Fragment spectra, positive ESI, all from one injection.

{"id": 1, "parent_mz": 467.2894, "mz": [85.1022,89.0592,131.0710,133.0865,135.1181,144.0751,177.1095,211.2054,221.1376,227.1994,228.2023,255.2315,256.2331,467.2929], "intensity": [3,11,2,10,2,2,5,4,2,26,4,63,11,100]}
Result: Ion formula probably C28H39N2O4+. This scan alone may not settle the call. RT = 6.7 min.
Assigned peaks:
467.2929: C28H39N2O4+ precursor
255.2315: C16H31O2+
227.1994: C14H27O2+
211.2054: C14H27O+

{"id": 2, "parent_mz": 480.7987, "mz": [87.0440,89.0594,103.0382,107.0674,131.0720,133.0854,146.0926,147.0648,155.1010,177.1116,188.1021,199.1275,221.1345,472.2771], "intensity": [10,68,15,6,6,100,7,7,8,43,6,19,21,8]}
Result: Fragments with one fitting formula: 103.0382 C4H7O3+, 89.0594 C4H9O2+, 87.0440 C4H7O2+. Often a marker: 89.0594 (polyethylene glycol unit); isomers are possible. No formula scored well. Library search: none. RT = 3.4 min

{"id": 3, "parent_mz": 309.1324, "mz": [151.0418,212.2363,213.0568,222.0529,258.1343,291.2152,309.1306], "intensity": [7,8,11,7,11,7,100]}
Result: Ion formula probably C14H22NaO6+. This scan alone may not settle the call. RT = 4.5 min

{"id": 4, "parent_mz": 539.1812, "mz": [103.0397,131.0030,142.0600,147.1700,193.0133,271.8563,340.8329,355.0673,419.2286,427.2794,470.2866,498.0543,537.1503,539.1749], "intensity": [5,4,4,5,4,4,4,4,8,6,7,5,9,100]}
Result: Fragments with one fitting formula: 142.0600 C5H8N3O2+, 103.0397 C4H7O3+. No formula scored well. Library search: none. RT = 2.4 min

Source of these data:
Source: Homo sapiens
Mass spectrometer: maXis impact HD
Run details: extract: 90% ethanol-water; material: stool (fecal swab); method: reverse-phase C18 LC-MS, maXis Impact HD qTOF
Data set: American Gut Phase 1 - Metabolomics
